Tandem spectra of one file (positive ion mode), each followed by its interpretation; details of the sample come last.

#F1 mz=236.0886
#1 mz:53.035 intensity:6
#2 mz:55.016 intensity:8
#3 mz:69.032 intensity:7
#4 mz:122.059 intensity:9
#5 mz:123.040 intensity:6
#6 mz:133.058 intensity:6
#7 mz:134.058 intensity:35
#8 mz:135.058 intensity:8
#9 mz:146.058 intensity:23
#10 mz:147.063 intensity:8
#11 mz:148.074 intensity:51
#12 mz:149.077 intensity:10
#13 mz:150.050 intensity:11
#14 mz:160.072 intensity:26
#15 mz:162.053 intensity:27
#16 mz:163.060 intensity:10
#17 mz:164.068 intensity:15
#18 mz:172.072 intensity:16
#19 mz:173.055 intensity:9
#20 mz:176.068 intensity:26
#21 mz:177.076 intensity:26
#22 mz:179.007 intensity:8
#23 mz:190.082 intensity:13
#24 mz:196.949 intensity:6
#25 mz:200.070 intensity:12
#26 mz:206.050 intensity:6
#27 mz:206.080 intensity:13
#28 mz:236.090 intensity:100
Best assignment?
Composition C12H14NO4+; not identified further. A better scan would help confirm this. Retention 0.8 min.

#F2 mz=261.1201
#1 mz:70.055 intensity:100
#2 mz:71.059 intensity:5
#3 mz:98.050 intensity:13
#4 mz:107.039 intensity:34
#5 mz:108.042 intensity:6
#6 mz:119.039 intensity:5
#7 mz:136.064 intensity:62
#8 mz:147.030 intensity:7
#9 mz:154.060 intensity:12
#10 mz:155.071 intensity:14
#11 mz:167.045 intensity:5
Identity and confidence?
Composition C14H17N2O3+; not identified further. A better scan would help confirm this. Some main peaks are unassigned, so the spectrum may be mixed. Retention 1.0 min.

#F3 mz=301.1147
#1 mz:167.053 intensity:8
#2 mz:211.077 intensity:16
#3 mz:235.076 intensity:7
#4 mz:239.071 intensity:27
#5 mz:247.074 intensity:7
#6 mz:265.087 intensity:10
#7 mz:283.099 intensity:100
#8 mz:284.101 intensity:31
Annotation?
Best ion formula, uncertain: C16H17N2O4+. A better scan would help confirm this. Some main peaks are unassigned, so the spectrum may be mixed. Retention 1.0 min.

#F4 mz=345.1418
#1 mz:69.033 intensity:5 ann:C4H5O+
#2 mz:97.028 intensity:12 ann:C5H5O2+
#3 mz:169.075 intensity:100 ann:C11H9N2+ (C7H12O5 lost)
#4 mz:170.078 intensity:11
#5 mz:313.115 intensity:4 ann:C17H17N2O4+ (CH4O lost)
What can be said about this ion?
Likely formula C18H20N2O5 ([M+H]+, ion C18H21N2O5+). Confidence 0.84. Retention 1.0 min.

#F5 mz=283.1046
#1 mz:140.048 intensity:29 ann:C10H6N+ (C6H9NO3 lost)
#2 mz:166.063 intensity:6 ann:C12H8N+ (C4H7NO3 lost)
#3 mz:167.059 intensity:100 ann:C11H7N2+ (C5H8O3 lost)
#4 mz:168.063 intensity:15
#5 mz:169.074 intensity:24 ann:C11H9N2+ (C5H6O3 lost)
#6 mz:182.081 intensity:6
#7 mz:193.075 intensity:42 ann:C13H9N2+ (C3H6O3 lost)
#8 mz:194.074 intensity:7
#9 mz:195.088 intensity:5
#10 mz:206.079 intensity:25 ann:C11H12NO3+ (C5H3N lost)
#11 mz:207.089 intensity:16 ann:C14H11N2+ (C2H4O3 lost)
#12 mz:208.097 intensity:14
#13 mz:211.086 intensity:38 ann:C13H11N2O+ (C3H4O2 lost)
#14 mz:212.085 intensity:6
#15 mz:219.089 intensity:10
#16 mz:222.078 intensity:4
#17 mz:235.083 intensity:15
What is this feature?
Likely formula C16H14N2O3 ([M+H]+, ion C16H15N2O3+). Class: Harmala alkaloids. A better scan would help confirm this. Confidence 0.73. Retention 1.1 min.

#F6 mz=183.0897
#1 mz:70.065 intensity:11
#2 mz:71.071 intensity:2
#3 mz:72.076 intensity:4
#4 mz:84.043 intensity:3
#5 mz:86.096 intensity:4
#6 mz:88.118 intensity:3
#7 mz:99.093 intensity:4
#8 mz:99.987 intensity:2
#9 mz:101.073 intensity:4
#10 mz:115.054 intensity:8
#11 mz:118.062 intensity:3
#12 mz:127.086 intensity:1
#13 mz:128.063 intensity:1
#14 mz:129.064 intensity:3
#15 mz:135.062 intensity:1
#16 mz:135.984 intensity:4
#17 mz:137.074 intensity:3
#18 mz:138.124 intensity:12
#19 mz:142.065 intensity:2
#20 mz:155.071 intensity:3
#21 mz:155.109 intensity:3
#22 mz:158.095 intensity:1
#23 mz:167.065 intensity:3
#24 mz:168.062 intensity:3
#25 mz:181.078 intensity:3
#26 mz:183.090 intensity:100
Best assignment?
Composition C12H11N2+; not identified further. A better scan would help confirm this. Retention 1.1 min.

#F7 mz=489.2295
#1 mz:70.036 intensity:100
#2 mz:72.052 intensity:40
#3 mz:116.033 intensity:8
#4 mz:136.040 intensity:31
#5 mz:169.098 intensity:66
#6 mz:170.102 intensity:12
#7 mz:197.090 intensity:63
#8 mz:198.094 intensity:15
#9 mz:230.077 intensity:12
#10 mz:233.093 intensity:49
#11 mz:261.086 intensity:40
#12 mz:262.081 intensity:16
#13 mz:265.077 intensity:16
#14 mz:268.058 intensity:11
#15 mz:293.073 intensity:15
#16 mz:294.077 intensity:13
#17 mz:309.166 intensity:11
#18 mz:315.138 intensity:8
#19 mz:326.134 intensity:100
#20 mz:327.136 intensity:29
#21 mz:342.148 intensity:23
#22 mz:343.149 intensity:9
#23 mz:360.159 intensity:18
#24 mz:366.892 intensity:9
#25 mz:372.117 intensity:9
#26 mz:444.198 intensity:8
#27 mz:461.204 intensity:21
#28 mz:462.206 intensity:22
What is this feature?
Mass differences fit C6H12O6 to 309.166. By mass alone: 116.033 C4H6NO3+. Retention 1.3 min.

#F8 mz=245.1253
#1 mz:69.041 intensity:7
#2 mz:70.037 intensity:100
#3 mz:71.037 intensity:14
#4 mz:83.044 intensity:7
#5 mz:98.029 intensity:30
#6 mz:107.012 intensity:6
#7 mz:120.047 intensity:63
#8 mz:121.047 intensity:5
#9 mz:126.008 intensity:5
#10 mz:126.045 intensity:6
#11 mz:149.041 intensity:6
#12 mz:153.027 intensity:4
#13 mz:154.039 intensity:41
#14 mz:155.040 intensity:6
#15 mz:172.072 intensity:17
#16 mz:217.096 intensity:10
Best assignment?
Best ion formula, uncertain: C14H17N2O2+. A better scan would help confirm this. Some main peaks are unassigned, so the spectrum may be mixed. Retention 1.3 min.

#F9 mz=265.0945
#1 mz:55.027 intensity:6
#2 mz:81.002 intensity:5
#3 mz:115.020 intensity:5
#4 mz:130.027 intensity:5
#5 mz:140.016 intensity:15
#6 mz:167.025 intensity:100
#7 mz:168.032 intensity:15
#8 mz:169.040 intensity:17
#9 mz:182.052 intensity:6
#10 mz:185.043 intensity:4
#11 mz:193.041 intensity:19
#12 mz:195.053 intensity:8 ann:C12H7N2O+ (C4H6O lost)
#13 mz:205.039 intensity:14
#14 mz:206.046 intensity:56
#15 mz:207.051 intensity:12
#16 mz:209.057 intensity:5 ann:C14H9O2+ (C2H4N2 lost)
#17 mz:211.050 intensity:6 ann:C12H7N2O2+ (C4H6 lost)
#18 mz:218.045 intensity:5
#19 mz:219.054 intensity:22
#20 mz:220.059 intensity:5
#21 mz:222.043 intensity:5
#22 mz:223.049 intensity:16 ann:C13H7N2O2+ (C3H6 lost)
What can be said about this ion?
Best ion formula, uncertain: C16H13N2O2+. A better scan would help confirm this. Confidence 0.71. Retention 1.4 min.
Ranked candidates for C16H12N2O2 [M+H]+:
Perlolyrine, OCc1ccc(-c2nccc3c2[nH]c2ccccc23)o1 0.31
OCc1ccc(-c2nccc3[nH]c4ccccc4c23)o1 0.05
other 0.64

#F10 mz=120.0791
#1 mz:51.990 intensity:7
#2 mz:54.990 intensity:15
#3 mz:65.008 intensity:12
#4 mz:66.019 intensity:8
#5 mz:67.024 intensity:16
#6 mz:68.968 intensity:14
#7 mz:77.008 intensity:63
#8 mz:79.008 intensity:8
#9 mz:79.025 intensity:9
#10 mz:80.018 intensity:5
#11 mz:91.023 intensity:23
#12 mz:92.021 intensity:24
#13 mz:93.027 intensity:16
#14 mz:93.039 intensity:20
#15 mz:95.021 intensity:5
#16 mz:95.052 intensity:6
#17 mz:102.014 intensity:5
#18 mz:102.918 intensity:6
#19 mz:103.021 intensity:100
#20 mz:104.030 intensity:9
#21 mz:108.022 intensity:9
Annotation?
Best ion formula, uncertain: C8H10N+. A better scan would help confirm this. Some main peaks are unassigned, so the spectrum may be mixed. Retention 1.4 min.

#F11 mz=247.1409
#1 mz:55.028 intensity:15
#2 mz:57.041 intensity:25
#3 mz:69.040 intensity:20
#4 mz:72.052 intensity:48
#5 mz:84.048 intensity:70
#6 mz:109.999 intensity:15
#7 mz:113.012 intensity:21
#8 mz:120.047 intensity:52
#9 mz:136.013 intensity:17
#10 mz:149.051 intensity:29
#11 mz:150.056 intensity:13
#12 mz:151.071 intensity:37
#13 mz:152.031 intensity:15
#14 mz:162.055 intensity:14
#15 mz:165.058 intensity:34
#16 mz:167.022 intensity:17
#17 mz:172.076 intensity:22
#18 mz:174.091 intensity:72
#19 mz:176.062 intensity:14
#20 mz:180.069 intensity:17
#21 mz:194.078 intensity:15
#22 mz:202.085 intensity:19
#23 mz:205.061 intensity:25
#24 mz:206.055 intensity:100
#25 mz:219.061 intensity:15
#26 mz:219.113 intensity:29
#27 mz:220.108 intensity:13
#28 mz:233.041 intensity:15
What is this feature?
Best ion formula, uncertain: C14H19N2O2+. A better scan would help confirm this. Some main peaks are unassigned, so the spectrum may be mixed. Retention 1.4 min.

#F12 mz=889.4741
#1 mz:217.125 intensity:1
#2 mz:233.123 intensity:1
#3 mz:270.140 intensity:2 ann:C7H20N5O6+
#4 mz:358.205 intensity:1
#5 mz:383.223 intensity:6
#6 mz:384.224 intensity:1
#7 mz:418.203 intensity:1
#8 mz:448.246 intensity:1
#9 mz:461.225 intensity:1
#10 mz:479.261 intensity:1
#11 mz:487.176 intensity:2
#12 mz:491.283 intensity:1
#13 mz:494.162 intensity:1
#14 mz:494.243 intensity:1
#15 mz:495.288 intensity:1
#16 mz:505.100 intensity:1
#17 mz:508.256 intensity:1
#18 mz:510.227 intensity:2
#19 mz:513.295 intensity:1
#20 mz:574.272 intensity:1
#21 mz:591.182 intensity:1 ann:C28H27N6O9+
#22 mz:627.350 intensity:5
#23 mz:628.363 intensity:2
#24 mz:731.080 intensity:1
#25 mz:775.266 intensity:1
#26 mz:781.349 intensity:1
#27 mz:871.485 intensity:1
#28 mz:889.485 intensity:100 ann:C46H65N8O10+ precursor
Best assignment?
Tentatively CCC(C)C(NC(=O)C1CCCN1C(=O)CNC(=O)C1CCCN1C(=O)C(Cc1ccccc1)NC(=O)C1CCCN1C(=O)C(Cc1ccc(O)cc1)NC(=O)C(N)C(C)C)C(=O)O or a related isomer (C46H64N8O10, [M+H]+). A better scan would help confirm this. Confidence 0.51. Retention 1.4 min.
Ranked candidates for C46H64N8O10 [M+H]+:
CCC(C)C(NC(=O)C1CCCN1C(=O)CNC(=O)C1CCCN1C(=O)C(Cc1ccccc1)NC(=O)C1CCCN1C(=O)C(Cc1ccc(O)cc1)NC(=O)C(N)C(C)C)C(=O)O 0.34
other 0.66

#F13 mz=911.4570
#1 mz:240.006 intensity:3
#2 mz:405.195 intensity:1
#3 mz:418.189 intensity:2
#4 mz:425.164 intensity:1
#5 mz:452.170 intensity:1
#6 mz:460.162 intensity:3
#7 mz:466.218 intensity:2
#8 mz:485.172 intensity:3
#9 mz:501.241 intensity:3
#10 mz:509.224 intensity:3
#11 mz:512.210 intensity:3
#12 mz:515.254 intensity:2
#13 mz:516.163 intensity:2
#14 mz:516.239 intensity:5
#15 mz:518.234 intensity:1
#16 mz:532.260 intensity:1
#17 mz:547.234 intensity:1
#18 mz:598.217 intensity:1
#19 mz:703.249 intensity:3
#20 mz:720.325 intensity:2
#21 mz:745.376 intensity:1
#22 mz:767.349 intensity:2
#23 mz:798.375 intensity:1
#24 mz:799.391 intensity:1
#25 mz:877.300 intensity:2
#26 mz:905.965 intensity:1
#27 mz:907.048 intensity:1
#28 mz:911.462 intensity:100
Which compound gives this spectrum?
Tentatively CCC(C)C(NC(=O)C1CCCN1C(=O)CNC(=O)C1CCCN1C(=O)C(Cc1ccccc1)NC(=O)C1CCCN1C(=O)C(Cc1ccc(O)cc1)NC(=O)C(N)C(C)C)C(=O)O or a related isomer (C46H64N8O10, [M+Na]+). Class: Carboxylic acids and derivatives. This ion alone may not settle the call. Confidence 0.51. Retention 1.4 min.

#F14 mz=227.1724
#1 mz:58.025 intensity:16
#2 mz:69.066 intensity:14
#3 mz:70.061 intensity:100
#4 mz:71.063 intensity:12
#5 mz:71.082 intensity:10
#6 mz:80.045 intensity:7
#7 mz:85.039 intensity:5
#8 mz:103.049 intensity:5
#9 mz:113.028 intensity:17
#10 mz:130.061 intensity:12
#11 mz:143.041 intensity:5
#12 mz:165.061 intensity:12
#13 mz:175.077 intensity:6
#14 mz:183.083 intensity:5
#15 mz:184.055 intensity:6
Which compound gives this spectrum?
Best ion formula, uncertain: C12H23N2O2+. A better scan would help confirm this. Some main peaks are unassigned, so the spectrum may be mixed. Retention 1.5 min.

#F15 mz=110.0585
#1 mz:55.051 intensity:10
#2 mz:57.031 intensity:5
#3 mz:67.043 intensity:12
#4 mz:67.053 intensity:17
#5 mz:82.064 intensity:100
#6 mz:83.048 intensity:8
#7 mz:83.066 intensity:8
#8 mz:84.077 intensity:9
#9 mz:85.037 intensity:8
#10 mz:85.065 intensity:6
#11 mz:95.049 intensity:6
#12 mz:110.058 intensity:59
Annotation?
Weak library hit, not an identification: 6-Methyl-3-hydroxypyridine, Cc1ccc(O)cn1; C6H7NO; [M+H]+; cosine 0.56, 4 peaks. Tentative formulas, best first: C6H8NO+ 0.53. The first would be C6H7NO as [M+H]+. Assuming C6H8NO+: peaks explained: 83.048 C5H7O+, 82.064 C5H8N+, 67.053 C5H7+. Mass differences fit CO to 82.064, HNCO to 67.053. Retention 1.5 min.

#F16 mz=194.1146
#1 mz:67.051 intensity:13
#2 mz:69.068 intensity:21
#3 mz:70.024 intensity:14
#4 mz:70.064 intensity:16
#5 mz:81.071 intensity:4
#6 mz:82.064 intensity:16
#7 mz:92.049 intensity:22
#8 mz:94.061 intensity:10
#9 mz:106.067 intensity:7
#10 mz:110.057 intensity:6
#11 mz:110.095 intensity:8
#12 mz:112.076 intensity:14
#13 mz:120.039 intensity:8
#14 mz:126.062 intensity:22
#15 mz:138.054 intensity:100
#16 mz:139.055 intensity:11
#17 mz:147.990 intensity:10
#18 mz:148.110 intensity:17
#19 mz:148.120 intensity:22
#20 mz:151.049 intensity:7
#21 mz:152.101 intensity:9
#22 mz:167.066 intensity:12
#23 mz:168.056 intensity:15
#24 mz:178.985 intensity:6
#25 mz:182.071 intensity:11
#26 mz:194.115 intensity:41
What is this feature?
Mass differences fit CH2O2 to 148.110. By mass alone: 70.064 C4H8N+. Retention 1.5 min.

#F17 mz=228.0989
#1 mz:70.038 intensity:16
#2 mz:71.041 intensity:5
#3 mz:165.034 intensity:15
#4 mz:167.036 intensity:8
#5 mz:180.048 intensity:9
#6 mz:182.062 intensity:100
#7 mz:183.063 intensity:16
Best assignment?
Best ion formula, uncertain: C14H14NO2+. A better scan would help confirm this. Some main peaks are unassigned, so the spectrum may be mixed. Retention 1.5 min.

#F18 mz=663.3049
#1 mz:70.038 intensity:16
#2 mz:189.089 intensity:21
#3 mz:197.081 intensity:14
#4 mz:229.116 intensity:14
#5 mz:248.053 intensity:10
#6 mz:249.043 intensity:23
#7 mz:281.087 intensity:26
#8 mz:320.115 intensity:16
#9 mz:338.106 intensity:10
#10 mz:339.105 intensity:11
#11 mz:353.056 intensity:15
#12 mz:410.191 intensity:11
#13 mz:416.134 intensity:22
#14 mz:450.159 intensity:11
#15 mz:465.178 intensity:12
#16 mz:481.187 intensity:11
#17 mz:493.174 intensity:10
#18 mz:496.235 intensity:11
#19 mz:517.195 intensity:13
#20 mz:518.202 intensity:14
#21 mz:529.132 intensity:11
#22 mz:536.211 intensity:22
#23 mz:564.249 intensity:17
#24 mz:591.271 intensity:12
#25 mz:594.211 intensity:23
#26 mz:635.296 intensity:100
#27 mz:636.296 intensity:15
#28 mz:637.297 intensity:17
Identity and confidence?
Mass differences fit HCN to 636.296. By mass alone: 70.038 C2H4N3+. Retention 1.5 min.

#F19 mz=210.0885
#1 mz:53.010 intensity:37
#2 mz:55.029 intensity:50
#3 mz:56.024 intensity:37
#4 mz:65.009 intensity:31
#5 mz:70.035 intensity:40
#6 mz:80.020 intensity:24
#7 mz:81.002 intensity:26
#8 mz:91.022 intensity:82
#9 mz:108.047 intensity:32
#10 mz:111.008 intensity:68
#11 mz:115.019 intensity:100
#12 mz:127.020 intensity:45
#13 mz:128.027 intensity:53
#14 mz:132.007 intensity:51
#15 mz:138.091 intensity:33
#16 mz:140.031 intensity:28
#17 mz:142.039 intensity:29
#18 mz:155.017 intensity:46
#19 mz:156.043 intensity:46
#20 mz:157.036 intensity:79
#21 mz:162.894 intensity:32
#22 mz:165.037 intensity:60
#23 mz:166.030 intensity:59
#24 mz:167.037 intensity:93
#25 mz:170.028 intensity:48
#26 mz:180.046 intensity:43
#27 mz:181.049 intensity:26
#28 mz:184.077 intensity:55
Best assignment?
By mass alone: 111.008 C5H3O3+, 55.029 C2H3N2+. Retention 1.5 min.

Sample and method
Organism or sample type: Antarctic bacteria
Mass spectrometer: Agilent QTOF
Treatment: sodium nitroprusside (SNP)
Medium: SBD
Study: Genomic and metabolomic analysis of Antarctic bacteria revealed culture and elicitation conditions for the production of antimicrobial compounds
